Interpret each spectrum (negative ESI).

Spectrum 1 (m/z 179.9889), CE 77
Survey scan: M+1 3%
top [50-100%]:
179.9891 [precursor]
high [20-50%]:
68.9958 [CF3-]
low [0-5%]:
118.9042 / 118.8976 / 112.0016 / 76.8806 / 74.0531 / 61.9884 / 52.9435
Interpretation: Tentative composition C3F6NO-. This scan alone may not settle the call. Confidence 0.77. It comes off at 10.6 min.

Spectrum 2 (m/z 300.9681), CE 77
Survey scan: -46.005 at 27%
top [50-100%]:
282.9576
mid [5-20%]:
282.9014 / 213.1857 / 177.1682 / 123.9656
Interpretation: Likely inorganic or metal-containing ion. This scan alone may not settle the call. Confidence 0.78. It comes off at 10.6 min.

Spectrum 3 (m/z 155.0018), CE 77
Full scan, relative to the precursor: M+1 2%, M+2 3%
top [50-100%]:
59.0139 [C2H3O2- loss of CH4O3S]
high [20-50%]:
76.9701 [CHO2S- loss of C2H6O3]
low [0-5%]:
94.9807 [CH3O3S- loss of C2H4O2]
Interpretation: Tentative composition C3H7O5S-. This spectrum alone may not be enough to confirm it. Confidence 0.84. It comes off at 10.6 min.
Structure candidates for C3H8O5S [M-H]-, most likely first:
- LLQ, O=S(=O)(O)CC(O)CO (0.45)
- 2,2-dihydroxypropane-1-sulfonic acid, CC(O)(O)CS(=O)(=O)O (0.03)
- none of these (0.52)

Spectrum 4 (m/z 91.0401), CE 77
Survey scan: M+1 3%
top [50-100%]:
59.0139 [C2H3O2- loss of CH4O]
high [20-50%]:
91.0400 [precursor] / 89.0244 / 44.9982 [CHO2- loss of C2H6O]
mid [5-20%]:
72.9931 / 71.0139 / 58.0060
Interpretation: Tentatively Glycerol, OCC(O)CO (C3H8O3, [M-H]-). Class: Organooxygen compounds. Confidence 0.67. It comes off at 10.6 min.
Structure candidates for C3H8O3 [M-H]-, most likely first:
- Glycerol, OCC(O)CO (0.67)
- none of these (0.33)

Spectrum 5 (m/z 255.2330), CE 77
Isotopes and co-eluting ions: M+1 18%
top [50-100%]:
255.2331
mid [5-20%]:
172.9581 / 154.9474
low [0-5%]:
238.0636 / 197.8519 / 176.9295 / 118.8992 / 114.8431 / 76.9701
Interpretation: Ion formula C16H31O2-; adduct and structure open. It comes off at 10.6 min.

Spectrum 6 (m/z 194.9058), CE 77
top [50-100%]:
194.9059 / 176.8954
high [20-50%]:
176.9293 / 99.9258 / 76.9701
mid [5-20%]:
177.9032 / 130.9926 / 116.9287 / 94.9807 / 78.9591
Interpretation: Likely inorganic or metal-containing ion. Confidence 0.80. It comes off at 10.6 min.

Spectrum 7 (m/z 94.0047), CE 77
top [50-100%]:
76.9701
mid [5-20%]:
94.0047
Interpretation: Likely inorganic or metal-containing ion. Confidence 0.80. It comes off at 10.6 min.

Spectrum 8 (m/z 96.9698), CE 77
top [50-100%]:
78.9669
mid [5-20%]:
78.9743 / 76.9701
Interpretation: Likely inorganic or metal-containing ion. Confidence 0.80. The spectrum may be mixed. It comes off at 10.7 min.

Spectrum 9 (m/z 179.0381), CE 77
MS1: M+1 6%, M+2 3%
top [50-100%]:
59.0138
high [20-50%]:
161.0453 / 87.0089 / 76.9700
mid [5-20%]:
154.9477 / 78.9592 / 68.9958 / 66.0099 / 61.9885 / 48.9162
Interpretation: Formula candidates: C6H11O4S- (score 0.76, explains 44%). The first would be C6H12O4S as [M-H]-. If C6H11O4S-: fragments: 87.0089 C3H3O3-, 76.9700 CHO2S-, 59.0138 C2H3O2-. It comes off at 10.7 min.

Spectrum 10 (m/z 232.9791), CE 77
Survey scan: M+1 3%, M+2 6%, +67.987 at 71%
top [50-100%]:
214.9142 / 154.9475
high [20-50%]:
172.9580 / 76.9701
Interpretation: Likely inorganic or metal-containing ion. Confidence 0.80. It comes off at 10.7 min.

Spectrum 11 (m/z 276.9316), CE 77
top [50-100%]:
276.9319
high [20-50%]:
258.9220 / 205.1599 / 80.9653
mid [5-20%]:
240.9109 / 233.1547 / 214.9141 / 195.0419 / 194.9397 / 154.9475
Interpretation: Likely inorganic or metal-containing ion. Confidence 0.80. It comes off at 10.7 min.

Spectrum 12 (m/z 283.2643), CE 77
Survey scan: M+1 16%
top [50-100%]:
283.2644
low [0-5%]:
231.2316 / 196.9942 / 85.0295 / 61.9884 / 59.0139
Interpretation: Ion formula C18H35O2-; adduct and structure open. It comes off at 10.7 min.

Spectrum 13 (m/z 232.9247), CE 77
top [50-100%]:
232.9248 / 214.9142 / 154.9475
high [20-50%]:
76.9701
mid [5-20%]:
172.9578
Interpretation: Likely inorganic or metal-containing ion. Confidence 0.80. The spectrum may be mixed. It comes off at 10.7 min.

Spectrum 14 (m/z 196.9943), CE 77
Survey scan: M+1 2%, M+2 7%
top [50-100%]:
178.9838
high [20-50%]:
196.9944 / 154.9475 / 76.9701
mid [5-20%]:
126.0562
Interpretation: Likely inorganic or metal-containing ion. Confidence 0.80. It comes off at 10.7 min.

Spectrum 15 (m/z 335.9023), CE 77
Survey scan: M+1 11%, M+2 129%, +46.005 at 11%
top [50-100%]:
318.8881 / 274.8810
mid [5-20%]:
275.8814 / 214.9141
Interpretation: Likely inorganic or metal-containing ion. Confidence 0.80. It comes off at 10.7 min.

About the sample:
Species: Mus musculus
Acquired on: Thermo orbitrap exploris 240
Preparation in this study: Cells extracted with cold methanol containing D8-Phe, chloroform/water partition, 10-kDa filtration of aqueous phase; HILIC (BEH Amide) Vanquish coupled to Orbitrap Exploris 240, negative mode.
Genotype: MBC knockout
Treatment: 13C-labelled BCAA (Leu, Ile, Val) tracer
Material: differentiated brown adipocytes
Time: 6 h
This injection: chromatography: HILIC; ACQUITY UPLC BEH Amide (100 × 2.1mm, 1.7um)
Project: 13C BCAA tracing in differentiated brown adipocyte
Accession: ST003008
